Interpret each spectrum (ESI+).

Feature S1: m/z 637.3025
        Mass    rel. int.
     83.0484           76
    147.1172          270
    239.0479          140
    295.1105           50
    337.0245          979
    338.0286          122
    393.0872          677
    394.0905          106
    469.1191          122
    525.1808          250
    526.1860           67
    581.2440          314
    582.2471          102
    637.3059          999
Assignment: Best ion formula, uncertain: C33H51O8P2+. Confidence 0.58. Elutes at 949 s.
Chance of each structure for C33H50O8P2 [M+H]+: 0.47 CC(C)(C)c1ccc(OP2(=O)OCC3(CO2)COP(=O)(Oc2ccc(C(C)(C)C)cc2C(C)(C)C)OC3)c(C(C)(C)C)c1; 0.53 other
Peak formulas, by exact mass: 83.0484 = C5H7O+; 147.1172 = C11H15+; 295.1105 = C22H15O+; 393.0872 = C15H23O8P2+; 525.1808 = C25H35O8P2+ (loss of C8H16); 581.2440 = C29H43O8P2+ (loss of C4H8); 637.3059 = precursor

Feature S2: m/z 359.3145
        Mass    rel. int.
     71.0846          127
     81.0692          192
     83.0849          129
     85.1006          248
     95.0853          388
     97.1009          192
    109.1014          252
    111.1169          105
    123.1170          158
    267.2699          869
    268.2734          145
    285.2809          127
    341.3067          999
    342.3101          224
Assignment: Best ion formula, uncertain: C21H43O4+. Another ion of the same compound would help confirm this. Elutes at 977 s.

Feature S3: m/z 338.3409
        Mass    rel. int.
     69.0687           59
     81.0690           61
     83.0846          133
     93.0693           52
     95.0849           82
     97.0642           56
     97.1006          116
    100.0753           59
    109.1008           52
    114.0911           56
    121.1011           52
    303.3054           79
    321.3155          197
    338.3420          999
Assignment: Ion C22H44NO+, likely [M+H]+ of C22H43NO; structure open. Class: Fatty Acyls. Confidence 0.96. Elutes at 1070 s.
Peak formulas, by exact mass: 81.0690 = C6H9+; 83.0846 = C6H11+; 93.0693 = C7H9+; 95.0849 = C7H11+; 97.0642 = C6H9O+; 97.1006 = C7H13+; 100.0753 = C5H10NO+; 109.1008 = C8H13+; 114.0911 = C6H12NO+; 121.1011 = C9H13+; 303.3054 = C22H39+ (loss of H2O + NH3); 321.3155 = C22H41O+ (loss of NH3); 338.3420 = precursor

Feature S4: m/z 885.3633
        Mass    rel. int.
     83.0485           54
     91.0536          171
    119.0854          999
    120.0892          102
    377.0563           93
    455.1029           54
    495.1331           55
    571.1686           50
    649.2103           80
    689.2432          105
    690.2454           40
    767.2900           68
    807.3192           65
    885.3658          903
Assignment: Tentatively CC(C)(c1ccccc1)c1ccc(OP2(=O)OCC3(CO2)COP(=O)(Oc2ccc(C(C)(C)c4ccccc4)cc2C(C)(C)c2ccccc2)OC3)c(C(C)(C)c2ccccc2)c1 (C53H58O8P2, [M+H]+). This scan alone may not settle the call. Confidence 0.51. Elutes at 1077 s.
Chance of each structure for C53H58O8P2 [M+H]+: 0.51 CC(C)(c1ccccc1)c1ccc(OP2(=O)OCC3(CO2)COP(=O)(Oc2ccc(C(C)(C)c4ccccc4)cc2C(C)(C)c2ccccc2)OC3)c(C(C)(C)c2ccccc2)c1; 0.49 other
Peak formulas, by exact mass: 83.0485 = C5H7O+; 91.0536 = C7H7+; 119.0854 = C9H11+; 377.0563 = C21H14O5P+; 495.1331 = C23H29O8P2+; 571.1686 = C36H28O5P+; 649.2103 = C35H39O8P2+; 807.3192 = C47H53O8P2+ (loss of C6H6); 885.3658 = precursor

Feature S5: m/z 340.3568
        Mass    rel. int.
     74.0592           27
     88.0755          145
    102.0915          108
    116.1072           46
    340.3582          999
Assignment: Tentatively Docosanamide, CCCCCCCCCCCCCCCCCCCCCC(N)=O or a related isomer (C22H45NO, [M+H]+). Class: Fatty Acyls. Confidence 0.69. Elutes at 1146 s.
Chance of each structure for C22H45NO [M+H]+: 0.69 Docosanamide, CCCCCCCCCCCCCCCCCCCCCC(N)=O; 0.03 amylamine-C17:0, CCCCCCCCCCCCCCCCC(=O)NCCCCC; 0.28 other
Peak formulas, by exact mass: 74.0592 = C3H8NO+; 88.0755 = C4H10NO+; 102.0915 = C5H12NO+; 116.1072 = C6H14NO+; 340.3582 = precursor

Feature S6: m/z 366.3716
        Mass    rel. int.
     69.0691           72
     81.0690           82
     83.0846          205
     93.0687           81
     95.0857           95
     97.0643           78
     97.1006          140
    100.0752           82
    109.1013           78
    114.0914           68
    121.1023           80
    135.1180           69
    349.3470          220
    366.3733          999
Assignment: Ion C24H48NO+, likely [M+H]+ of C24H47NO; structure open. Class: Fatty Acyls. Confidence 0.93. Elutes at 1149 s.
Peak formulas, by exact mass: 69.0691 = C5H9+; 81.0690 = C6H9+; 83.0846 = C6H11+; 95.0857 = C7H11+; 97.0643 = C6H9O+; 97.1006 = C7H13+; 100.0752 = C5H10NO+; 109.1013 = C8H13+; 114.0914 = C6H12NO+; 349.3470 = C24H45O+ (loss of NH3); 366.3733 = precursor

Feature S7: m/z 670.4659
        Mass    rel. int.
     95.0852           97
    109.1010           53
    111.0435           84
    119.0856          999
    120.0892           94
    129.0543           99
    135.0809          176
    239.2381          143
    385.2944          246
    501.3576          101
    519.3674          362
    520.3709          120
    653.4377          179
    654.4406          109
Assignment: Best ion formula, uncertain: C40H64NO7+. Confidence 0.70. Elutes at 1153 s.
Chance of each structure for C40H60O7 [M+NH4]+: 0.11 CCCCCCCCCCCCCCCC(=O)OCC(O)C1OC(c2ccc(C)c(C)c2)OC2COC(c3ccc(C)c(C)c3)OC21 (in silico); 0.03 CCCCCCCCCCCCCCCC(=O)OC(CO)C1OC(c2ccc(C)c(C)c2)OC2COC(c3ccc(C)c(C)c3)OC21 (in silico); 0.86 other
Peak formulas, by exact mass: 95.0852 = C7H11+; 109.1010 = C8H13+; 111.0435 = C6H7O2+; 119.0856 = C9H11+; 129.0543 = C6H9O3+; 135.0809 = C9H11O+; 385.2944 = C22H41O5+; 501.3576 = C31H49O5+ (loss of C9H15NO2); 519.3674 = C31H51O6+ (loss of C9H13NO)

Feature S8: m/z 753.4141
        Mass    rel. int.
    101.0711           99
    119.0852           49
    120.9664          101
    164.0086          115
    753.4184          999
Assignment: Reads as siloxane background ion. This scan alone may not settle the call. Confidence 0.87. Elutes at 1163 s.

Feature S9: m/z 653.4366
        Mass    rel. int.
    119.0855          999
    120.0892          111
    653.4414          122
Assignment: Best ion formula, uncertain: C40H61O7+. Another ion of the same compound would help confirm this. Confidence 0.58. Elutes at 1166 s.
Peak formulas, by exact mass: 119.0855 = C9H11+; 653.4414 = precursor

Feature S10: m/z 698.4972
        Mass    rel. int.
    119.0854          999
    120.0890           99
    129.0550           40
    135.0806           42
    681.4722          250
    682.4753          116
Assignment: Ion C42H68NO7+, likely [M+NH4]+ of C42H64O7; structure open. Confidence 0.72. Elutes at 1212 s.
Chance of each structure for C42H64O7 [M+NH4]+: 0.33 CCCCCCCCCCCCCCCCCC(=O)OCC(O)C1OC(c2ccc(C)c(C)c2)OC2COC(c3ccc(C)c(C)c3)OC21; 0.67 other
Peak formulas, by exact mass: 119.0854 = C9H11+; 129.0550 = C6H9O3+; 135.0806 = C9H11O+; 681.4722 = C42H65O7+ (loss of NH3)

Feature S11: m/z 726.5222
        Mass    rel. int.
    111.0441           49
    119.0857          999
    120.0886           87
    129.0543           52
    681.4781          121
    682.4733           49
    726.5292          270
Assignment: By mass alone: 129.0543 C6H9O3+, 119.0857 C9H11+. Elutes at 1212 s.

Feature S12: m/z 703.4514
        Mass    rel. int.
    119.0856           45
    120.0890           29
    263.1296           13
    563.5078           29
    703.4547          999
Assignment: Best ion formula, uncertain: C42H64NaO7+. This scan alone may not settle the call. Elutes at 1213 s.

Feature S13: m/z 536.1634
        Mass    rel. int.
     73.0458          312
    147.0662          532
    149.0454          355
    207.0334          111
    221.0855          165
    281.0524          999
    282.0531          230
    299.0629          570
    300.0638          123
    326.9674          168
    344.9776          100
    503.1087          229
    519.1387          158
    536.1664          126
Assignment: Neutral losses: NH3 to 519.1387. By mass alone: 149.0454 C6H5N4O+, 147.0662 C7H7N4+. Elutes at 1241 s.

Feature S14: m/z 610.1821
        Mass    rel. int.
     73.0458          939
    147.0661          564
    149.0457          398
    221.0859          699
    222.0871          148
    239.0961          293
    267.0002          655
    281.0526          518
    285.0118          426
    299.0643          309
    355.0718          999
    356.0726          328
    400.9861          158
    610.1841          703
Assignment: By mass alone: 149.0457 C6H5N4O+, 147.0661 C7H7N4+. Elutes at 1344 s.

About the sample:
Species: Burkholderia
Acquired on: impact
Sample: extract: solid-phase extraction; medium: LB; strain: Burkholderia cenocepacia J2315; time: 24 h
Title: Burkholderia trimethoprim LB
MassIVE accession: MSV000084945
